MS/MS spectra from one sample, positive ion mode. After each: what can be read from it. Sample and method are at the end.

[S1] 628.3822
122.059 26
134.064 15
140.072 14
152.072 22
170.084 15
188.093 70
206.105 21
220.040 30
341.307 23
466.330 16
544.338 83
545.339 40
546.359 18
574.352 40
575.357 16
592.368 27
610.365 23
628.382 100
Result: Losses from the precursor: 3 H2O to 574.352, C6H10O5 to 466.330. It comes off at 507 s.

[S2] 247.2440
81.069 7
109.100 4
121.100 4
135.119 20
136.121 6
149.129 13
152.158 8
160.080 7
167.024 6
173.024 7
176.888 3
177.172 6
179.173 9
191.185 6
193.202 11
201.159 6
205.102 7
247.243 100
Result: The ion is C18H31+. A better scan would help confirm this. It comes off at 513 s.

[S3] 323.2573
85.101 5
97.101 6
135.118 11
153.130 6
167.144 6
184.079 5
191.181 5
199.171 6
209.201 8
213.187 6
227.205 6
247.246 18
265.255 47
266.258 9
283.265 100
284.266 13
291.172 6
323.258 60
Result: Tentative composition C18H36NaO3+. Estimated probability 0.85. It comes off at 515 s.
Peak assignments: 323.258: C18H36NaO3+ (precursor); 283.265: C18H35O2+; 265.255: C18H33O+; 247.246: C18H31+; 213.187: C13H25O2+; 199.171: C12H23O2+; 167.144: C11H19O+; 153.130: C10H17O+; 135.118: C10H15+; 97.101: C7H13+; 85.101: C6H13+

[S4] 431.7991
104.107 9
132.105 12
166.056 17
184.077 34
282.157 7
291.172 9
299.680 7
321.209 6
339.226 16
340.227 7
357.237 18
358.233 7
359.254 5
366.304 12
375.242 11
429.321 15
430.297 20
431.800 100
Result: Small ions: 104.107 C5H14NO+. Often a marker: 104.107 (choline); isomers are possible. It comes off at 515 s.

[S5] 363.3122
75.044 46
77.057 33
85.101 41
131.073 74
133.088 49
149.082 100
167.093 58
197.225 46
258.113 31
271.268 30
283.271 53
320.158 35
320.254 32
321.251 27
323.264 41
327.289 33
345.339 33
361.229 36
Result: Tentative composition C20H43O5+. A better scan would help confirm this. It comes off at 515 s.

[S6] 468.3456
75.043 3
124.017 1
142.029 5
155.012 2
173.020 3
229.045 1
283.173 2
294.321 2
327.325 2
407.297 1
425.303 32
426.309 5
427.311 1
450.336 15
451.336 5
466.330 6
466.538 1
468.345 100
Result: Tentatively the lipid LPE O-18:0 (C23H50NO6P, [M+H]+). Estimated probability 0.52. It comes off at 517 s.
Peak assignments: 468.345: C23H51NO6P+ (precursor); 450.336: C23H49NO5P+; 425.303: C21H46O6P+; 407.297: C21H44O5P+; 327.325: C21H43O2+; 173.020: C3H10O6P+; 155.012: C3H8O5P+; 75.043: C3H7O2+

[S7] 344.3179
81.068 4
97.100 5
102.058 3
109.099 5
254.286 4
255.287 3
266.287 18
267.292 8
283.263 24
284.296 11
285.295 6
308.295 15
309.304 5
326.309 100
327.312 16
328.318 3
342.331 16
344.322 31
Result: Probably Cer 20:0;O2, C20H41NO3, as [M+H]+. Estimated probability 0.86. It comes off at 519 s.
Peak assignments: 326.309: C20H40NO2+; 308.295: C20H38NO+; 284.296: C18H38NO+; 283.263: C18H35O2+; 266.287: C18H36N+

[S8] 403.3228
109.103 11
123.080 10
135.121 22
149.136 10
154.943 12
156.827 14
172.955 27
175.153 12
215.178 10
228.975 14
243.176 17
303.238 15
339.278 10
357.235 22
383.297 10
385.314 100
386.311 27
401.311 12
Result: The ion is C26H43O3+. Much of the strong signal is not assigned to this ion. It comes off at 522 s.

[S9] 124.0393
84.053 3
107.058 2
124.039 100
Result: Tentative composition C6H6NO2+. A better scan would help confirm this. It comes off at 524 s.

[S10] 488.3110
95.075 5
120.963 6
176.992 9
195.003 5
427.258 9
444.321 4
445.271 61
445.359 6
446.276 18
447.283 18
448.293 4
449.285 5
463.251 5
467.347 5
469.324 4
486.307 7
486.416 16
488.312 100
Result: Probably LPE O-18:1, C23H48NO6P, as [M+Na]+. Estimated probability 0.74. It comes off at 524 s.
Peak assignments: 488.312: C23H48NNaO6P+ (precursor); 447.283: C21H45NaO6P+; 445.271: C21H43NaO6P+; 444.321: C22H48NNaO4P+; 427.258: C21H41NaO5P+; 195.003: C3H9NaO6P+; 176.992: C3H7NaO5P+

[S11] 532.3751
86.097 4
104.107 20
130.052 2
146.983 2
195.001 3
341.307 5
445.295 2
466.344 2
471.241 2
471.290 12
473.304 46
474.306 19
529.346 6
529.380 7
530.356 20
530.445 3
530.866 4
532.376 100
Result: Tentatively the lipid LPC O-18:0 (C26H56NO6P, [M+Na]+). Estimated probability 0.63. It comes off at 526 s.
Peak assignments: 532.376: C26H56NNaO6P+ (precursor); 473.304: C23H47NaO6P+; 341.307: C21H41O3+; 130.052: C5H8NO3+; 104.107: C5H14NO+; 86.097: C5H12N+

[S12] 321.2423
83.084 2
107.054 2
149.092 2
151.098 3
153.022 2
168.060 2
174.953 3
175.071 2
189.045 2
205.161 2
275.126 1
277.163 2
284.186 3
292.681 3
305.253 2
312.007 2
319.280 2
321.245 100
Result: Tentative composition C20H33O3+. A better scan would help confirm this. It comes off at 527 s.

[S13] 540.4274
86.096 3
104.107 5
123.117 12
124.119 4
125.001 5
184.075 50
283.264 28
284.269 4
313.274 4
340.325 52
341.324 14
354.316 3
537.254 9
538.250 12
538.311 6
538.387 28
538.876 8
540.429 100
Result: Small ions: 104.107 C5H14NO+, 86.096 C5H12N+. Tentative formulas, best first: C31H58NO6+, score 0.34. It comes off at 527 s.

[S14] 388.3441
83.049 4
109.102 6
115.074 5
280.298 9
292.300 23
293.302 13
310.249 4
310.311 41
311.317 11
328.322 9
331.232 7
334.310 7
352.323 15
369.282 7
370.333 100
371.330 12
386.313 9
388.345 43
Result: Probably Cer 22:0;O3, C22H45NO4, as [M+H]+. Estimated probability 0.79. It comes off at 528 s.
Peak assignments: 388.345: C22H46NO4+ (precursor); 370.333: C22H44NO3+; 352.323: C22H42NO2+; 334.310: C22H40NO+; 328.322: C20H42NO2+; 310.311: C20H40NO+; 292.300: C20H38N+; 115.074: C6H11O2+; 109.102: C8H13+

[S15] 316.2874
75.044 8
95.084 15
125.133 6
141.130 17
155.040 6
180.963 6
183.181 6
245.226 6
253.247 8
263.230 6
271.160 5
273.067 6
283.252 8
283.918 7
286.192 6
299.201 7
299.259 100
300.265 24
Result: Tentative composition C18H38NO3+. Estimated probability 0.84. It comes off at 529 s.
Possible structures for C18H34O3 [M+NH4]+ (probability): FA 18:1+1O, CCCCCCCCC1OC1CCCCCCCC(=O)O (0.36); 12-Oxooctadecanoic acid, CCCCCCC(=O)CCCCCCCCCCC(=O)O (0.09); 10-Oxooctadecanoic acid, CCCCCCCCC(=O)CCCCCCCCC(=O)O (0.05); other (0.50)
Peak assignments: 299.259: C18H35O3+; 245.226: C18H29+; 141.130: C9H17O+; 125.133: C9H17+; 75.044: C3H7O2+

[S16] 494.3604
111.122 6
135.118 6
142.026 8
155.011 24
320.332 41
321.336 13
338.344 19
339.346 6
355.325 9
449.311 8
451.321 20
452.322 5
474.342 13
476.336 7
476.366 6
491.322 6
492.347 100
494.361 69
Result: Tentative composition C25H53NO6P+. A better scan would help confirm this. It comes off at 530 s.

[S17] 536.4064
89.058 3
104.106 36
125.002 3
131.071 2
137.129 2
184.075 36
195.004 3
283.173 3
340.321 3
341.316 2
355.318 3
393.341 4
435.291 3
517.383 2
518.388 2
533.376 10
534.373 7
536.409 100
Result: Tentatively the lipid LPC O-20:1 (C28H58NO6P, [M+H]+). A better scan would help confirm this. Estimated probability 0.58. It comes off at 535 s.
Peak assignments: 536.409: C28H59NO6P+ (precursor); 435.291: C22H44O6P+; 393.341: C25H45O3+; 340.321: C21H42NO2+; 195.004: C5H8O6P+; 131.071: C6H11O3+; 125.002: C2H6O4P+; 104.106: C5H14NO+

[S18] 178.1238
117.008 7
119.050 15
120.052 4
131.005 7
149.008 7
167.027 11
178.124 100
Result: The ion is C11H16NO+. A better scan would help confirm this. It comes off at 536 s.

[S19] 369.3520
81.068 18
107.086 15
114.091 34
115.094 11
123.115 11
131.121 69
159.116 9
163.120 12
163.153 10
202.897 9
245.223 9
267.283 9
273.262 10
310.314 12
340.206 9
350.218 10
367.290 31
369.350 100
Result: The ion is C27H45+. A better scan would help confirm this. Much of the strong signal is not assigned to this ion. It comes off at 537 s.

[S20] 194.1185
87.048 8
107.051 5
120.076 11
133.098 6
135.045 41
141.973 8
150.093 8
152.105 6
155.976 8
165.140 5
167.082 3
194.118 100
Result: Likely formula C11H15NO2 ([M+H]+, ion C11H16NO2+). Estimated probability 0.80. It comes off at 539 s.
Peak assignments: 194.118: C11H16NO2+ (precursor); 150.093: C9H12NO+; 135.045: C8H7O2+; 107.051: C7H7O+

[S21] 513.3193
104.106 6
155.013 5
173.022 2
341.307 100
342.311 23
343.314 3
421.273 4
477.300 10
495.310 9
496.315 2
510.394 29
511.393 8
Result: Probably LPG 18:0, C24H49O9P, as [M+H]+. Estimated probability 0.80. It comes off at 540 s.
Peak assignments: 495.310: C24H48O8P+; 477.300: C24H46O7P+; 341.307: C21H41O3+

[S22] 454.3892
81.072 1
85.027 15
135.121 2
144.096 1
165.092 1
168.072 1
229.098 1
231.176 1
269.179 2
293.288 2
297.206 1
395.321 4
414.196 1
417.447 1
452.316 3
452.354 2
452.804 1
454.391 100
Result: The ion is C27H52NO4+. A better scan would help confirm this. Estimated probability 0.96. It comes off at 542 s.
Peak assignments: 454.391: C27H52NO4+ (precursor); 395.321: C24H43O4+; 297.206: C17H29O4+; 293.288: C20H37O+; 231.176: C16H23O+; 165.092: C10H13O2+; 85.027: C4H5O2+; 81.072: C6H9+

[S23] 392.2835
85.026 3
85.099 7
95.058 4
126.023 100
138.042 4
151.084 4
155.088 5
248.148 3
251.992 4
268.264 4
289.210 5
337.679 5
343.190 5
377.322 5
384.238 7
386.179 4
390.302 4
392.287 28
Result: [M+H]+ of C20H41NO4S; a weak lead is Tau-C18:0, CCCCCCCCCCCCCCCCCC(=O)NCCS(=O)(=O)O or something close to it. Class: Fatty Acyls. Estimated probability 0.51. It comes off at 546 s.
Possible structures for C20H41NO4S [M+H]+ (probability): Tau-C18:0, CCCCCCCCCCCCCCCCCC(=O)NCCS(=O)(=O)O (0.51); other (0.49)
Peak assignments: 392.287: C20H42NO4S+ (precursor); 268.264: C17H34NO+; 155.088: C9H15S+; 126.023: C2H8NO3S+

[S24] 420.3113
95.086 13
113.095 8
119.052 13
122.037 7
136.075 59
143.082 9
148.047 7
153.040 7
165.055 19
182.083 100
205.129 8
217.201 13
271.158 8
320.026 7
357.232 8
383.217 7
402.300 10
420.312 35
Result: [M+H]+ of C25H41NO4; probably Tyr-C16:0, CCCCCCCCCCCCCCCC(=O)NC(Cc1ccc(O)cc1)C(=O)O or a near isomer. Class: Carboxylic acids and derivatives. Estimated probability 0.74. It comes off at 548 s.
Possible structures for C25H41NO4 [M+H]+ (probability): Tyr-C16:0, CCCCCCCCCCCCCCCC(=O)NC(Cc1ccc(O)cc1)C(=O)O (0.38); other (0.62)
Peak assignments: 420.312: C25H42NO4+ (precursor); 402.300: C25H40NO3+; 182.083: C9H12NO3+; 165.055: C9H9O3+; 136.075: C8H10NO+; 113.095: C7H13O+; 95.086: C7H11+

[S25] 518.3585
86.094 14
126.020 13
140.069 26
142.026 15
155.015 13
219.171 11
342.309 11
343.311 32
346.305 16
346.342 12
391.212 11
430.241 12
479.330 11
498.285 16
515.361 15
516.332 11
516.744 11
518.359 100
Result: Not annotated. It comes off at 548 s.

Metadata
Organism: Mus musculus
Instrument: maXis
Preparation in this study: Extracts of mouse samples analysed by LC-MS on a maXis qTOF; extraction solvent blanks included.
Model: MUP-uPA
Genotype: Rag1 knockout
Title: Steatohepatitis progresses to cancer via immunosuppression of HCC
Keywords: HCC, NAFLD, NASH
